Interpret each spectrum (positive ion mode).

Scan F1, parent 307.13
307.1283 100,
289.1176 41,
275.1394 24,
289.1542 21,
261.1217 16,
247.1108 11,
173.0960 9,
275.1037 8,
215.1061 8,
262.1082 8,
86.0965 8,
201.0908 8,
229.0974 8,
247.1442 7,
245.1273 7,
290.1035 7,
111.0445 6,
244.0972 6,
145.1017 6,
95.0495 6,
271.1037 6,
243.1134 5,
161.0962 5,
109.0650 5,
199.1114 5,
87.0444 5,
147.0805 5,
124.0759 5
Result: By mass alone: 145.1017 C11H13+, 124.0759 C7H10NO+, 111.0445 C6H7O2+, 109.0650 C7H9O+, 95.0495 C6H7O+, 87.0444 C4H7O2+, 86.0965 C5H12N+. Commonly read as 86.0965 (leucine or isoleucine immonium), though other structures fit. Retention time: 3.2 min.

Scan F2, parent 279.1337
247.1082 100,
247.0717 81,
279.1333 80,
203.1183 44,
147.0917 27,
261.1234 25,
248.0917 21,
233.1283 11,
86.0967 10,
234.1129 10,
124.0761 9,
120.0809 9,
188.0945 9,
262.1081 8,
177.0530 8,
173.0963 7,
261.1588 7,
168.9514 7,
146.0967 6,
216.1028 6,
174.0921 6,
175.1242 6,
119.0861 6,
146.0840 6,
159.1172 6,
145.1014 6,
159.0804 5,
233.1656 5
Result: By mass alone: 147.0917 C9H11N2+, 146.0967 C10H12N+, 145.1014 C11H13+, 124.0761 C7H10NO+, 120.0809 C8H10N+, 119.0861 C9H11+, 86.0967 C5H12N+. Retention time: 3.3 min.

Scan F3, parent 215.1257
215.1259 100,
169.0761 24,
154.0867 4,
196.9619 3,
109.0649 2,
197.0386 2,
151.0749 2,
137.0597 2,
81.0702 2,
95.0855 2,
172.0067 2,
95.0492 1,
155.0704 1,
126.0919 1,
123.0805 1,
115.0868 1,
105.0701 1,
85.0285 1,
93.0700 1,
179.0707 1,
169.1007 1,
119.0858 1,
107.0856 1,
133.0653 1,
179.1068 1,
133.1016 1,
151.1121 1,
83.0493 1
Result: By mass alone: 154.0867 C8H12NO2+. Retention time: 3.3 min.

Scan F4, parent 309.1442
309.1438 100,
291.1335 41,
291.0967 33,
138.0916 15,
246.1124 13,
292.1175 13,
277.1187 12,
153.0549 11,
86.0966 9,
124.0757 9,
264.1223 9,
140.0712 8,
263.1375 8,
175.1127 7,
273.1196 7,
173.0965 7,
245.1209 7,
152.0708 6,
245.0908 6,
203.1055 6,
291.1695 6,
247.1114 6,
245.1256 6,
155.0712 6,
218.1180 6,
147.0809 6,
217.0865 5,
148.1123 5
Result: By mass alone: 155.0712 C8H11O3+, 153.0549 C8H9O3+, 152.0708 C8H10NO2+, 148.1123 C10H14N+, 140.0712 C7H10NO2+, 138.0916 C8H12NO+, 86.0966 C5H12N+. Commonly read as 86.0966 (leucine or isoleucine immonium), though other structures fit. Retention time: 3.3 min.

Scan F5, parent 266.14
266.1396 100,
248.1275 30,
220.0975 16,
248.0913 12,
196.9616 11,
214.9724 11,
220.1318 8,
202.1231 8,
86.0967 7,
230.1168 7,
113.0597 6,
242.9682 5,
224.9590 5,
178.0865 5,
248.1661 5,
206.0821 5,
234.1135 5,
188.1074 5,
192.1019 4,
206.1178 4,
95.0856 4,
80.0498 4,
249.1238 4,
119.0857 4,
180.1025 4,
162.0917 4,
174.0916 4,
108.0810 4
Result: By mass alone: 119.0857 C9H11+, 108.0810 C7H10N+, 95.0856 C7H11+, 86.0967 C5H12N+, 80.0498 C5H6N+. Commonly read as 86.0967 (leucine or isoleucine immonium), though other structures fit. Retention time: 3.2 min.

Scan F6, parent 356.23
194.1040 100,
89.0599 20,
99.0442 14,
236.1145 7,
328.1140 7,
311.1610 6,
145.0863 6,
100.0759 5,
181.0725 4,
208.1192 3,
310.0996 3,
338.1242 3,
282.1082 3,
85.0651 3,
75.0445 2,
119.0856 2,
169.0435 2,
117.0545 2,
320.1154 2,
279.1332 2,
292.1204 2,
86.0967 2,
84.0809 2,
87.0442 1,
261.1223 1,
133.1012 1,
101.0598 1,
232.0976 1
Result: By mass alone: 145.0863 C7H13O3+, 100.0759 C5H10NO+, 99.0442 C5H7O2+, 89.0599 C4H9O2+. Commonly read as 89.0599 (polyethylene glycol unit), though other structures fit. Retention time: 3.4 min.

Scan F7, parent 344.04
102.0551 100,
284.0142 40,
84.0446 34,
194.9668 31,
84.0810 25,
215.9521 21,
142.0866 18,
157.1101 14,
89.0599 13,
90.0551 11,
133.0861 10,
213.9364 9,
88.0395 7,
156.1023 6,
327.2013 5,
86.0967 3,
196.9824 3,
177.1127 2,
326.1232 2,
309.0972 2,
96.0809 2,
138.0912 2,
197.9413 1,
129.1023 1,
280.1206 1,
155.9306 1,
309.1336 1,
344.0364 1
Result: By mass alone: 142.0866 C7H12NO2+, 133.0861 C6H13O3+, 102.0551 C4H8NO2+, 90.0551 C3H8NO2+, 89.0599 C4H9O2+, 88.0395 C3H6NO2+, 84.0810 C5H10N+, 84.0446 C4H6NO+. Commonly read as 84.0810 (lysine or pipecolate immonium), 84.0446 (glutamate or glutamine fragment), though other structures fit. Retention time: 3.3 min.

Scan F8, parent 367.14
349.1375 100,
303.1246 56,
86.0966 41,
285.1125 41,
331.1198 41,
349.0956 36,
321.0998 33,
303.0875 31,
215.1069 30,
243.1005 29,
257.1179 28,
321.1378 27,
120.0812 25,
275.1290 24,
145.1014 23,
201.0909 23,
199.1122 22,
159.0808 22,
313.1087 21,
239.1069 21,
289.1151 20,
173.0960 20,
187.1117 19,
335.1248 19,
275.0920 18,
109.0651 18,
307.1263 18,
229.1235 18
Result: By mass alone: 145.1014 C11H13+, 120.0812 C8H10N+, 109.0651 C7H9O+, 86.0966 C5H12N+. Commonly read as 120.0812 (phenylalanine immonium), 86.0966 (leucine or isoleucine immonium), though other structures fit. Retention time: 3.2 min.

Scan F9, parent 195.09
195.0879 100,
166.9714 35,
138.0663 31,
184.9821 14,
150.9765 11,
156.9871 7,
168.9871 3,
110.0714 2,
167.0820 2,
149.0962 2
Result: No confident match or formula. Retention time: 3.3 min.

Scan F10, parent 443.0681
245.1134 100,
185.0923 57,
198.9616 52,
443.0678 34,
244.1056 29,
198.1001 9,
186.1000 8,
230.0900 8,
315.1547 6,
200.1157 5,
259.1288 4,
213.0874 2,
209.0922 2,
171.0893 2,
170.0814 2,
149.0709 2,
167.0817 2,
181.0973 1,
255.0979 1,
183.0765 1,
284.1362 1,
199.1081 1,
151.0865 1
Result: No annotation. Retention time: 3.2 min.

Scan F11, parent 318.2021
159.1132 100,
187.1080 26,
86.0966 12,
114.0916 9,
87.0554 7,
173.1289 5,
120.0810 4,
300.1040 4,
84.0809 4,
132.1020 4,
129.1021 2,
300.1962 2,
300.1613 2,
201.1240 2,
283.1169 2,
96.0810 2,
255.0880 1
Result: By mass alone: 173.1289 C8H17N2O2+, 159.1132 C7H15N2O2+, 114.0916 C6H12NO+, 87.0554 C3H7N2O+, 86.0966 C5H12N+. Retention time: 3.3 min.

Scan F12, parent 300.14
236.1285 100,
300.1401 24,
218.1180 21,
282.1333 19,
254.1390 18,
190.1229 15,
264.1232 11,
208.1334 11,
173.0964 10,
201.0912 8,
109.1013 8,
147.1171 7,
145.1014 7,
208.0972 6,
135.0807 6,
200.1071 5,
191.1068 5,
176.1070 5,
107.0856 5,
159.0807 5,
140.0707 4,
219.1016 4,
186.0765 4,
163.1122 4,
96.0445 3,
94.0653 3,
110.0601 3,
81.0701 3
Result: By mass alone: 147.1171 C11H15+, 145.1014 C11H13+, 135.0807 C9H11O+, 109.1013 C8H13+. Retention time: 3.3 min.

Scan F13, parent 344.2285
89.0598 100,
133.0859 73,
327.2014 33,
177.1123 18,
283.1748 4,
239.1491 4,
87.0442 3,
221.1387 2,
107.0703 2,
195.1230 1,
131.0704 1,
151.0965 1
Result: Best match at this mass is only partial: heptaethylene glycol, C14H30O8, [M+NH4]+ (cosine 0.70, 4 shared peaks). By mass alone: 89.0598 C4H9O2+. Commonly read as 89.0598 (polyethylene glycol unit), though other structures fit. Retention time: 3.2 min.

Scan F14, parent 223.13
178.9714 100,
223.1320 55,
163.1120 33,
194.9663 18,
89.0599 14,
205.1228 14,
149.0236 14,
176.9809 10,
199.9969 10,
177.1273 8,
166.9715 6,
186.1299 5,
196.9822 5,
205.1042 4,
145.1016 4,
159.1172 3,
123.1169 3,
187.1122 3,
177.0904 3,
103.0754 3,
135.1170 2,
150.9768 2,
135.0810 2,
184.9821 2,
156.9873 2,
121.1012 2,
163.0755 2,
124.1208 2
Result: By mass alone: 89.0599 C4H9O2+. Retention time: 3.2 min.

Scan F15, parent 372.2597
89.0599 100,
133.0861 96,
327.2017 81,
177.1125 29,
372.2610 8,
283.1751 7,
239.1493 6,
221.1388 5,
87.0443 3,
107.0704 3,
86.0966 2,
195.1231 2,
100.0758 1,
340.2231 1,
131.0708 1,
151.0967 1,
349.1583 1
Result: By mass alone: 133.0861 C6H13O3+, 89.0599 C4H9O2+. Commonly read as 133.0861 (polyethylene glycol unit), 89.0599 (polyethylene glycol unit), though other structures fit. Retention time: 3.3 min.

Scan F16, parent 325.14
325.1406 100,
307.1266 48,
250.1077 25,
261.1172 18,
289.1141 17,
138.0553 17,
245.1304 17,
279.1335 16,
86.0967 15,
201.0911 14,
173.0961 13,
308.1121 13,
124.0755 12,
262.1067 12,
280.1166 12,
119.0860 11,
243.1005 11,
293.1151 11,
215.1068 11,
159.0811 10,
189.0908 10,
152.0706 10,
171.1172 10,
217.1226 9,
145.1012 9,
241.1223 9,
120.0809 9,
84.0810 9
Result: By mass alone: 171.1172 C13H15+, 145.1012 C11H13+, 138.0553 C7H8NO2+, 120.0809 C8H10N+, 119.0860 C9H11+, 86.0967 C5H12N+, 84.0810 C5H10N+. Commonly read as 120.0809 (phenylalanine immonium), 86.0967 (leucine or isoleucine immonium), 84.0810 (lysine or pipecolate immonium), though other structures fit. Retention time: 3.2 min.

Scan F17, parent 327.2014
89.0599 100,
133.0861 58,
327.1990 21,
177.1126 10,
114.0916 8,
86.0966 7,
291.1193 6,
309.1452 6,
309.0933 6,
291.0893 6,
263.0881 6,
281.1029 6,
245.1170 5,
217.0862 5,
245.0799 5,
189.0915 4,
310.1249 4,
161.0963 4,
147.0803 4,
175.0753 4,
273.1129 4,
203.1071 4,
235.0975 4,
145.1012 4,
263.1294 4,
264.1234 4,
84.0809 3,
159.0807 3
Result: By mass alone: 133.0861 C6H13O3+, 114.0916 C6H12NO+, 89.0599 C4H9O2+, 86.0966 C5H12N+. Commonly read as 133.0861 (polyethylene glycol unit), 89.0599 (polyethylene glycol unit), though other structures fit. Retention time: 3.3 min.

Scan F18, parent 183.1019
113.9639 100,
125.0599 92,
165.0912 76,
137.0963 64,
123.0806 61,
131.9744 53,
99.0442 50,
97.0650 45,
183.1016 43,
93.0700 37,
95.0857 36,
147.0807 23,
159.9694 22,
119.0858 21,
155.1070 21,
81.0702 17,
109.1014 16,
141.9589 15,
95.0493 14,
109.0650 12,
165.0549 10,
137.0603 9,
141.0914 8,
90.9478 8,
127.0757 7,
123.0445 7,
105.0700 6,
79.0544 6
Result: By mass alone: 155.1070 C9H15O2+, 141.0914 C8H13O2+, 137.0963 C9H13O+, 127.0757 C7H11O2+, 125.0599 C7H9O2+, 123.0806 C8H11O+, 123.0445 C7H7O2+, 119.0858 C9H11+, 109.1014 C8H13+, 109.0650 C7H9O+, 105.0700 C8H9+, 99.0442 C5H7O2+, 97.0650 C6H9O+, 95.0857 C7H11+, 95.0493 C6H7O+, 93.0700 C7H9+, 81.0702 C6H9+, 79.0544 C6H7+. Retention time: 3.1 min.

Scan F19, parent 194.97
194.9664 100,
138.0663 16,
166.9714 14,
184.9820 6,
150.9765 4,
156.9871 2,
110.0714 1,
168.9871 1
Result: Likely inorganic or metal-containing ion. Retention time: 3.3 min.

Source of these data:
Species named by the depositors: Pseudonitzschia
MS platform: Q-Exactive
Preparation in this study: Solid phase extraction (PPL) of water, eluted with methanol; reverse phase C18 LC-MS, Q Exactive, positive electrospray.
Run details: extract: unfiltered; material: coastal seawater dissolved organic matter; setting: coastal seawater site
Study: Pseudonitzschia Metabolomes
